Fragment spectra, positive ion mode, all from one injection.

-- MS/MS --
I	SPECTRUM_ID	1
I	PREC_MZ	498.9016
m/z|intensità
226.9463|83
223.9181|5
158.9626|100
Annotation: Reads as inorganic or metal-containing ion. This scan alone may not settle the call. Estimated probability 0.78. RT = 9.5 min

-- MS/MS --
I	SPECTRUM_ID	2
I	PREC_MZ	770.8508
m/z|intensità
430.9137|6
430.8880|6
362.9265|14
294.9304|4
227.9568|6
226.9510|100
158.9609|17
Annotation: Reads as salt cluster ion (C11H7O18F6Na10+). This scan alone may not settle the call. Estimated probability 0.88. RT = 10.1 min

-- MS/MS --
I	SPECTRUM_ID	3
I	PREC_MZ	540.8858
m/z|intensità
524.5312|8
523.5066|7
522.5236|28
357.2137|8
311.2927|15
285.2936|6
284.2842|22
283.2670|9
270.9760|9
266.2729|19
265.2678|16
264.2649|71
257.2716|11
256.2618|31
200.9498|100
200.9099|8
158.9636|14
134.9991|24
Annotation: Reads as inorganic or metal-containing ion. This scan alone may not settle the call. Estimated probability 0.66. RT = 9.5 min

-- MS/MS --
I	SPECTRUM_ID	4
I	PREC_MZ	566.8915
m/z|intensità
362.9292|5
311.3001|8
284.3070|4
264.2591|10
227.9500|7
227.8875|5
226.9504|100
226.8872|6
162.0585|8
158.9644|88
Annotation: Reads as inorganic or metal-containing ion. Estimated probability 0.80. RT = 9.8 min

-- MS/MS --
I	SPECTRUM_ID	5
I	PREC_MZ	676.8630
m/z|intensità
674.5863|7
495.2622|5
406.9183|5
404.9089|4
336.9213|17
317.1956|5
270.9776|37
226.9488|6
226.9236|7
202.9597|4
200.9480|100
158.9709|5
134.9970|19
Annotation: Reads as inorganic or metal-containing ion. Estimated probability 0.80. RT = 10.0 min

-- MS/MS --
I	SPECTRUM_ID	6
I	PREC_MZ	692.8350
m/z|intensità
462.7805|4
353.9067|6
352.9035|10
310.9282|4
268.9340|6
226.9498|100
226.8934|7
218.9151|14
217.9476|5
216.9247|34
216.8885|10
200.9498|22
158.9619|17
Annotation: Reads as inorganic or metal-containing ion. Estimated probability 0.80. RT = 9.8 min

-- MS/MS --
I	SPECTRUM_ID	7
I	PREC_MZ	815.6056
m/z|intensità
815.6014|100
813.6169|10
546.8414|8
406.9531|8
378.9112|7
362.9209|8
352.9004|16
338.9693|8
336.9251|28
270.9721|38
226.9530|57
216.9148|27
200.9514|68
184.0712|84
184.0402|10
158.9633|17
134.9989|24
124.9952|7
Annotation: Ion formula probably C48H84N2O6P+. Much of the strong signal is not assigned to this ion. RT = 9.7 min

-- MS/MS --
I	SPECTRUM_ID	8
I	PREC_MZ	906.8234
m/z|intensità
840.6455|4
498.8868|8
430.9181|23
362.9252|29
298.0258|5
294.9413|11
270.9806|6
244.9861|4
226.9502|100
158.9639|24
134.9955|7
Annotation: Reads as salt cluster ion (C13H13O26Na14+). Estimated probability 0.90. RT = 10.1 min

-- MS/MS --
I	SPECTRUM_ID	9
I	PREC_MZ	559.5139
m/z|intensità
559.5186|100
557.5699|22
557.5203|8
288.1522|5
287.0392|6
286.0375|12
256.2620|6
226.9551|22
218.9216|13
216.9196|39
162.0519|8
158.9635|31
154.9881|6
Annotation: Reads as inorganic or metal-containing ion. Estimated probability 0.80. RT = 9.9 min

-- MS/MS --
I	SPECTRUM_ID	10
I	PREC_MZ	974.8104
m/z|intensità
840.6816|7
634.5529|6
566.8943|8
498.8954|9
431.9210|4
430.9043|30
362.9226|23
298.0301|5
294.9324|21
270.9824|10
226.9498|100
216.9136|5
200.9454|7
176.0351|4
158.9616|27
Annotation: Reads as salt cluster ion (C14H10O24F6Na13+). Estimated probability 0.88. RT = 10.1 min

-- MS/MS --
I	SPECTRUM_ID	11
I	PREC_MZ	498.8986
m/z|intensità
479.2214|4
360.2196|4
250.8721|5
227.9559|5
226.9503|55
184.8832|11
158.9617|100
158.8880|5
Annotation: Reads as inorganic or metal-containing ion. Estimated probability 0.80. RT = 9.5 min

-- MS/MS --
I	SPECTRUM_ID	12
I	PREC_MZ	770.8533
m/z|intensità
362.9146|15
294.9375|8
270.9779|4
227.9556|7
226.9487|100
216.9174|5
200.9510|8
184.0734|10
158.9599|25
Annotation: Reads as salt cluster ion (C11H7O18F6Na10+). This scan alone may not settle the call. Estimated probability 0.88. RT = 9.6 min

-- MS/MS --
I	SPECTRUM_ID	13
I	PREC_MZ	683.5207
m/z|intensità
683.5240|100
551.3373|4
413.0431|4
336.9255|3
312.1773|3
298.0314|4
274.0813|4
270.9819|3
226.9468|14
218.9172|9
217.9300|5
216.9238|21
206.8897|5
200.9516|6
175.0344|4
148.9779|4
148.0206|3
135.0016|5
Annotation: Ion formula probably C41H72NaO6+. This ion alone may not settle the call. RT = 9.8 min

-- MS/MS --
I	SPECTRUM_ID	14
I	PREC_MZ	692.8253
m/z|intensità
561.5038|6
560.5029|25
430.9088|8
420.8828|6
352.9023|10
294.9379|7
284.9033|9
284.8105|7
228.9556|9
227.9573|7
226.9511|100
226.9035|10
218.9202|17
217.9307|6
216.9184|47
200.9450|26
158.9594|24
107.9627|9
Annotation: Reads as inorganic or metal-containing ion. Estimated probability 0.80. RT = 9.5 min

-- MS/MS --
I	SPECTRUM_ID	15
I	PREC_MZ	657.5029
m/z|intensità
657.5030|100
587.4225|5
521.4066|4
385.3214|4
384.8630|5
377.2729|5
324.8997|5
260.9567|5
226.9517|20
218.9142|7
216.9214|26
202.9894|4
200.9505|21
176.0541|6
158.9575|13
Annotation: Ion formula probably C39H70NaO6+. This scan alone may not settle the call. RT = 9.7 min

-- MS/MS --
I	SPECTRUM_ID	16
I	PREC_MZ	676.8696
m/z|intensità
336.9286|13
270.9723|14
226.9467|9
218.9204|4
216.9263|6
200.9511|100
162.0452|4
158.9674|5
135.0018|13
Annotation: Reads as inorganic or metal-containing ion. Estimated probability 0.80. RT = 9.7 min

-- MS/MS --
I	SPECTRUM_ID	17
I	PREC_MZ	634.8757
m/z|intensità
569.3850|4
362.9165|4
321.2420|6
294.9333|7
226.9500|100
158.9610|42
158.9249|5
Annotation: Reads as inorganic or metal-containing ion. Estimated probability 0.80. RT = 9.6 min

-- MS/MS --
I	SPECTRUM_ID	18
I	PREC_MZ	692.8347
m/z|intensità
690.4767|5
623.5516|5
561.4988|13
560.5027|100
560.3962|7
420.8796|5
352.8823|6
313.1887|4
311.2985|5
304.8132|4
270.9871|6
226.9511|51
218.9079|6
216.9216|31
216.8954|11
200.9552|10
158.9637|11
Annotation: Reads as inorganic or metal-containing ion. Estimated probability 0.80. RT = 9.4 min

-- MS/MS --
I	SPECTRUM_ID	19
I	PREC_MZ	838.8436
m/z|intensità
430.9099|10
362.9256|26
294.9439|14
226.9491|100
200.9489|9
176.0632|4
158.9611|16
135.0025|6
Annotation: Reads as salt cluster ion (C12H8O20F6Na11+). Estimated probability 0.89. RT = 9.7 min

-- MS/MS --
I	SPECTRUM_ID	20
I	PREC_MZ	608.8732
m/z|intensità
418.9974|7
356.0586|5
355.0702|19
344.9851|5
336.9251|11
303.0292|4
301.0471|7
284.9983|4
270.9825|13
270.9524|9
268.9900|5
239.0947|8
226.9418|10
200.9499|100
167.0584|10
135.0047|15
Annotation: Reads as inorganic or metal-containing ion. Estimated probability 0.80. RT = 9.8 min

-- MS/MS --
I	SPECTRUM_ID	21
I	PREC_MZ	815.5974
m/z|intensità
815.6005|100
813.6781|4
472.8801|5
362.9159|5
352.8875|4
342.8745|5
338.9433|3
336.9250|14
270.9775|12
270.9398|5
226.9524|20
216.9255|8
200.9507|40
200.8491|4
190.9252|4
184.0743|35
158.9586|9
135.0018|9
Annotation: Ion formula probably C48H84N2O6P+. This scan alone may not settle the call. RT = 9.6 min

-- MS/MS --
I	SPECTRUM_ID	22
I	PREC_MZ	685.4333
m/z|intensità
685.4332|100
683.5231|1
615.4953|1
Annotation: Composition C42H63NaO4P+; not identified further. This ion alone may not settle the call. RT = 9.8 min

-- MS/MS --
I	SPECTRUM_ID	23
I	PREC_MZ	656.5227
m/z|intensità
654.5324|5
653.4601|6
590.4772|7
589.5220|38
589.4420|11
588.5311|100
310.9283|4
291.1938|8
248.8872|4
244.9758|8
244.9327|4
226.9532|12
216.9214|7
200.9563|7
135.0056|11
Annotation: Reads as inorganic or metal-containing ion. Estimated probability 0.80. RT = 10.0 min

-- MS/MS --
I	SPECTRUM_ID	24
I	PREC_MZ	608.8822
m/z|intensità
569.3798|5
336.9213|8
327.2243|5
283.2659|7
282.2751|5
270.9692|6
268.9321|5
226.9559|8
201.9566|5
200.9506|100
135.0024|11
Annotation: Reads as inorganic or metal-containing ion. Estimated probability 0.80. RT = 9.4 min

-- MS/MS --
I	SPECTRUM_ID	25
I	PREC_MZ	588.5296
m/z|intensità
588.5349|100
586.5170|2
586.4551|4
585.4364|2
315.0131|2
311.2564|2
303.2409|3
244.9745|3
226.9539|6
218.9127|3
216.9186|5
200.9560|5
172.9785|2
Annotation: Ion formula probably C38H70NO3+. This scan alone may not settle the call. RT = 9.9 min

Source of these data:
Source given for the study: animalia
Mass spectrometer: maXis
Preparation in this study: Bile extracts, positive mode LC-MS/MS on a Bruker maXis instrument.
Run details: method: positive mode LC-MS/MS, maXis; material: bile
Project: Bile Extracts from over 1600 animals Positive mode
